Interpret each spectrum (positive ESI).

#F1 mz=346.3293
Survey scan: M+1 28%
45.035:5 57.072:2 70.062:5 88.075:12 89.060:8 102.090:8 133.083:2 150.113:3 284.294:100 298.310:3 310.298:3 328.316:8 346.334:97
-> [M+H]+ of C20H43NO3; a weak lead is 2-[2-(2-hydroxyethoxy)ethyl-tetradecylamino]ethanol, CCCCCCCCCCCCCCN(CCO)CCOCCO or something close to it. Likely class: Organonitrogen compounds. Observed at 1.2 min.
Assigned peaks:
- 346.334: precursor
- 284.294: C18H38NO+ (C2H6O2 lost)
- 102.090: C5H12NO+
- 88.075: C4H10NO+
Chance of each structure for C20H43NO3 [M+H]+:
- 2-[2-(2-hydroxyethoxy)ethyl-tetradecylamino]ethanol, CCCCCCCCCCCCCCN(CCO)CCOCCO: 37%
- something else: 63%

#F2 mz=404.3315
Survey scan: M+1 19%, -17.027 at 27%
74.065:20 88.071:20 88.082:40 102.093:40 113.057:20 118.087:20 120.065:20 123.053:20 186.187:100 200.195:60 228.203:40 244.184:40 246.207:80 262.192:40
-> Fragments with one fitting formula: 120.065 C4H10NO3+, 118.087 C5H12NO2+, 102.093 C5H12NO+. Formula: undetermined. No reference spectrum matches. Observed at 1.2 min.

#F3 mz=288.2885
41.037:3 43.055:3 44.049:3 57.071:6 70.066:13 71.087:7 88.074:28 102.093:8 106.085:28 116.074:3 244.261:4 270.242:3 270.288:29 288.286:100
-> Tentative composition C17H38NO2+. Observed at 1.2 min.

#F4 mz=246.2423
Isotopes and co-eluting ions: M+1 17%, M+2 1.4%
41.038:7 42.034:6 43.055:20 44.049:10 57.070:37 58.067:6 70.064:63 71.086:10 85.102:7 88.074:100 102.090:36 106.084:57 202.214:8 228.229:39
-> Fragments with one fitting formula: 85.102 C6H13+, 71.086 C5H11+, 57.070 C4H9+, 44.049 C2H6N+, 43.055 C3H7+, 42.034 C2H4N+, 41.038 C3H5+. Formula: undetermined. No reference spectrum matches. Observed at 1.1 min.

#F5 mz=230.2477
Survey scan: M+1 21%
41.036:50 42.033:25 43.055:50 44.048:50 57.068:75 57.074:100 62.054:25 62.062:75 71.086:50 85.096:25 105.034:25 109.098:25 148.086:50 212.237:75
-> Tentative composition C14H32NO+. Some main peaks are unassigned, so the spectrum may be mixed. Observed at 1.1 min.

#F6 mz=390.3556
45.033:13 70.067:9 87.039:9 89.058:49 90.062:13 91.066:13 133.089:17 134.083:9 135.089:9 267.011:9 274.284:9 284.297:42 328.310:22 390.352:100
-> Fragments with one fitting formula: 45.033 C2H5O+. Formula: undetermined. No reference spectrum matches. Observed at 1.2 min.

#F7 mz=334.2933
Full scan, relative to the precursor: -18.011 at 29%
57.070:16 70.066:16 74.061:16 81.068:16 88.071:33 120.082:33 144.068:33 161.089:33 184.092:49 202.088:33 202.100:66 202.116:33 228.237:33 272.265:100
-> Fragments with one fitting formula: 74.061 C3H8NO+, 70.066 C4H8N+, 57.070 C4H9+. Formula: undetermined. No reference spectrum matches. Observed at 1.2 min.

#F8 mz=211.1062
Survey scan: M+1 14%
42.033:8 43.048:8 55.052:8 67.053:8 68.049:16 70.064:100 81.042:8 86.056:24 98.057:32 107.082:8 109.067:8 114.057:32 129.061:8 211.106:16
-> Likely formula C10H14N2O3 ([M+H]+, ion C10H15N2O3+). Likely class: Carboxylic acids and derivatives. A better scan would help confirm this. Observed at 1.2 min.
Assigned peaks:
- 211.106: precursor
- 107.082: C3H11N2O2+ (C7H4O lost)
- 70.064: C4H8N+ (C6H7NO3 lost)
- 68.049: C4H6N+ (C6H9NO3 lost)
- 42.033: C2H4N+ (C8H11NO3 lost)
Chance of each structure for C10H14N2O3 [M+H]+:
- Cyclic-Pro-hyp, O=C1C2CC(O)CN2C(=O)C2CCCN12: 43%
- something else: 57%

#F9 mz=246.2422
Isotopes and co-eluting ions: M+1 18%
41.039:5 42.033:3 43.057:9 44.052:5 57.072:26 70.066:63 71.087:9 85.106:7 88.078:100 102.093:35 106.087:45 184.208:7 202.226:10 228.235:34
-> Tentative composition C14H32NO2+. The call may need more than this one scan. Observed at 1.1 min.

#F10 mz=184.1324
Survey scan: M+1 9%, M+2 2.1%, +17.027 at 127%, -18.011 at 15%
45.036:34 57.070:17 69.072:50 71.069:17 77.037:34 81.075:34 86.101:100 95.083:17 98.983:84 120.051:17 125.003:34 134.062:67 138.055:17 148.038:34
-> Tentative composition C10H18NO2+. A better scan would help confirm this. Some main peaks are unassigned, so the spectrum may be mixed. Observed at 1.1 min.

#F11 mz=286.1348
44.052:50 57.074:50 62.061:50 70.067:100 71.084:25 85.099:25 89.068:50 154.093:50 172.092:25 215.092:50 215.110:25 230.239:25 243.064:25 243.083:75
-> Losses from the precursor: C5H8O4 to 154.093. Fragments with one fitting formula: 62.061 C2H8NO+. Formula: undetermined. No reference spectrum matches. Observed at 1.2 min.

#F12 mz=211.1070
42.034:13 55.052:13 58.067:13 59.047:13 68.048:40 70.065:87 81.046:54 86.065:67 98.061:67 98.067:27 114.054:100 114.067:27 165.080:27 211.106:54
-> Likely formula C10H14N2O3 ([M+H]+, ion C10H15N2O3+). Likely class: Carboxylic acids and derivatives. A better scan would help confirm this. The spectrum may be mixed. Observed at 1.2 min.
Assigned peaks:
- 211.106: precursor
- 114.054: C5H8NO2+ (C5H7NO lost)
- 98.061: C5H8NO+ (C5H7NO2 lost)
- 81.046: C4H5N2+ (C6H10O3 lost)
- 70.065: C4H8N+ (C6H7NO3 lost)
- 68.048: C4H6N+ (C6H9NO3 lost)
- 42.034: C2H4N+ (C8H11NO3 lost)
Chance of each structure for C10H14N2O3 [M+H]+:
- Cyclic-Pro-hyp, O=C1C2CC(O)CN2C(=O)C2CCCN12: 43%
- something else: 57%

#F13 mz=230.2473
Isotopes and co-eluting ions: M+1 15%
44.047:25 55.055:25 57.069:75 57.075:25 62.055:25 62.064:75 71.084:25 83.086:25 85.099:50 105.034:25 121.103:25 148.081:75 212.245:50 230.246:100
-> Tentative composition C14H32NO+. A better scan would help confirm this. Some main peaks are unassigned, so the spectrum may be mixed. Observed at 1.1 min.

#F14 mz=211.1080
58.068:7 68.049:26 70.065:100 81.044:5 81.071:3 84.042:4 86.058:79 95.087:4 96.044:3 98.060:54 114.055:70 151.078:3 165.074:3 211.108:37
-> [M+H]+ of C10H14N2O3; a weak lead is Cyclic-Pro-hyp, O=C1C2CC(O)CN2C(=O)C2CCCN12 or something close to it. Likely class: Carboxylic acids and derivatives. Observed at 1.2 min.
Assigned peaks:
- 211.108: precursor
- 114.055: C5H8NO2+ (C5H7NO lost)
- 98.060: C5H8NO+ (C5H7NO2 lost)
- 95.087: C7H11+ (C3H4N2O3 lost)
- 81.044: C4H5N2+ (C6H10O3 lost)
- 70.065: C4H8N+ (C6H7NO3 lost)
- 68.049: C4H6N+ (C6H9NO3 lost)
Chance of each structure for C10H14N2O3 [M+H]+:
- Cyclic-Pro-hyp, O=C1C2CC(O)CN2C(=O)C2CCCN12: 58%
- something else: 42%

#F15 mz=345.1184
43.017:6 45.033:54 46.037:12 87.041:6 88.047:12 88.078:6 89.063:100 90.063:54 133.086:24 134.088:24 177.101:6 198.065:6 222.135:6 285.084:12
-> Fragments with one fitting formula: 45.033 C2H5O+, 43.017 C2H3O+. Formula: undetermined. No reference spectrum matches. The spectrum may be mixed. Observed at 1.1 min.

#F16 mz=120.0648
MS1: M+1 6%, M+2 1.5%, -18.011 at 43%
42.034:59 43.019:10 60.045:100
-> [M+H]+ of C4H9NO3; best candidate, uncertain: COC(=O)C(N)CO. Likely class: Carboxylic acids and derivatives. Observed at 1.1 min.
Assigned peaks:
- 60.045: C2H6NO+ (C2H4O2 lost)
- 43.019: C2H3O+ (C2H7NO2 lost)
- 42.034: C2H4N+ (C2H6O3 lost)
Chance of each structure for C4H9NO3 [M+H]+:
- COC(=O)C(N)CO: 62%
- something else: 38%

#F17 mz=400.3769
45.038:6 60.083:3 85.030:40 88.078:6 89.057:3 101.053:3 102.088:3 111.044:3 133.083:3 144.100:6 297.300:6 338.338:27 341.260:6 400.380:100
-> Tentative composition C24H50NO3+. A better scan would help confirm this. Observed at 1.1 min.

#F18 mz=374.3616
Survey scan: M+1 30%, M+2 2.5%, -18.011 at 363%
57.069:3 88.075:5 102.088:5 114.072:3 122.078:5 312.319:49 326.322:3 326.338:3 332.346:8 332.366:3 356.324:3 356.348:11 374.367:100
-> Fragments with one fitting formula: 88.075 C4H10NO+, 57.069 C4H9+. Formula: undetermined. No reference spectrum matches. Observed at 1.2 min.

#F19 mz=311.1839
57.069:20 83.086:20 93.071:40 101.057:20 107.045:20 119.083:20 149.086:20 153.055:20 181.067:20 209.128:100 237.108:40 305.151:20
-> Composition C17H27O5+; not identified further. A better scan would help confirm this. Some main peaks are unassigned, so the spectrum may be mixed. The spectrum may be mixed. Observed at 1.1 min.

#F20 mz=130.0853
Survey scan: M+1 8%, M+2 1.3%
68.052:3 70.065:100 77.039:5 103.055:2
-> Tentative composition C6H12NO2+. Observed at 1.1 min.
Assigned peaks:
- 77.039: C6H5+ (2 H2O + NH3 lost)
- 70.065: C4H8N+ (C2H4O2 lost)
Chance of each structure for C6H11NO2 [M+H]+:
- O=C(O)CC1CCCN1: 9%
- Methyl D-prolinate, COC(=O)C1CCCN1: 6%
- something else: 85%

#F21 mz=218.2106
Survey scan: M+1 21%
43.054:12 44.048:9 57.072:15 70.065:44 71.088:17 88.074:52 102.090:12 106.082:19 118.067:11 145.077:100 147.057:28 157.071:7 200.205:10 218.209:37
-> Composition C12H28NO2+; not identified further. A better scan would help confirm this. Some main peaks are unassigned, so the spectrum may be mixed. Observed at 1.3 min.

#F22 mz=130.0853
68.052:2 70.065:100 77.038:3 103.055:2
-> Tentative composition C6H12NO2+. Observed at 1.2 min.
Assigned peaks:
- 70.065: C4H8N+ (C2H4O2 lost)
Chance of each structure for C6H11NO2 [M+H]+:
- O=C(O)CC1CCCN1: 9%
- Methyl D-prolinate, COC(=O)C1CCCN1: 6%
- something else: 85%

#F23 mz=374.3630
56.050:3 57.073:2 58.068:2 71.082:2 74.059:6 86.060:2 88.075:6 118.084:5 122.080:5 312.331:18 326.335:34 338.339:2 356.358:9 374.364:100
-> Composition C22H48NO3+; not identified further. A better scan would help confirm this. Observed at 1.3 min.

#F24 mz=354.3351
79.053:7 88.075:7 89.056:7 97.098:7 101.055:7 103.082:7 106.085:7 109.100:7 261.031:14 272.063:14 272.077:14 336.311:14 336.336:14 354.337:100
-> Tentative composition C22H44NO2+. A better scan would help confirm this. The spectrum may be mixed. Observed at 1.1 min.

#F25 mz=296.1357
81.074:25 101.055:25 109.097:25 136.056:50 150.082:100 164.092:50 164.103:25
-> Tentative composition C12H18N5O4+. A better scan would help confirm this. Some main peaks are unassigned, so the spectrum may be mixed. Observed at 1.1 min.

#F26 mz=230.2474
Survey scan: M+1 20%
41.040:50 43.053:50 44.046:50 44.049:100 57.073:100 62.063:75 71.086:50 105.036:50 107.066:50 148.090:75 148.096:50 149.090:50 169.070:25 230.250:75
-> Tentative composition C14H32NO+. Some main peaks are unassigned, so the spectrum may be mixed. Observed at 1.2 min.

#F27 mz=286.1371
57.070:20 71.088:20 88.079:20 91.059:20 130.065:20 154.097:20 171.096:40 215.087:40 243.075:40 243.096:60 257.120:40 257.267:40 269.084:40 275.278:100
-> Fragments with one fitting formula: 130.065 C9H8N+, 57.070 C4H9+. Formula: undetermined. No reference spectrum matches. The spectrum may be mixed. Observed at 1.2 min.

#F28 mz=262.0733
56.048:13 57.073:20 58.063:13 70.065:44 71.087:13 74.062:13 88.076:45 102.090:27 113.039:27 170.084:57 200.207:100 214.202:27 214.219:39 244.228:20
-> Fragments with one fitting formula: 113.039 C9H5+, 88.076 C4H10NO+, 70.065 C4H8N+, 56.048 C3H6N+. Formula: undetermined. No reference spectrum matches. Observed at 1.2 min.

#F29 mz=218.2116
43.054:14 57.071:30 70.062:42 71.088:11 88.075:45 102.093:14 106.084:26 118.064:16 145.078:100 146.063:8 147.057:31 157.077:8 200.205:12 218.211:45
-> Likely formula C12H27NO2 ([M+H]+, ion C12H28NO2+). Some main peaks are unassigned, so the spectrum may be mixed. Observed at 1.3 min.

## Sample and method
Species: Homo sapiens
Acquired on: ABI Sciex 6600 TripleTOF
Material: Cultured cells
Genotype: circLARP2 knockout
Strain: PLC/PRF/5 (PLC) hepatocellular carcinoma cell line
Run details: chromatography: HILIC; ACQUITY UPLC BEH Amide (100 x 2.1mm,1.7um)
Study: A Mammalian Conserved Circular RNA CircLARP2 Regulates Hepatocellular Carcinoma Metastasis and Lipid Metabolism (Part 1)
